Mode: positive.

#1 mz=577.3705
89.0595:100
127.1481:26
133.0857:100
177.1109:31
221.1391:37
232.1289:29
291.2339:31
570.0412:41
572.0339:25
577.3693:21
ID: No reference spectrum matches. No formula scored well. Fragments with one fitting formula: 127.1481 C9H19+, 89.0595 C4H9O2+. RT = 369 s

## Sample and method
Organism: Homo sapiens
Instrument: maXis
Study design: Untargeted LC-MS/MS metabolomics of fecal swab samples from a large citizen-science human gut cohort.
Material: feces
Extract: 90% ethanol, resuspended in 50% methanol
Clinical group: unhealthy (not otherwise specified)
Title: AmericanGut3K dataset
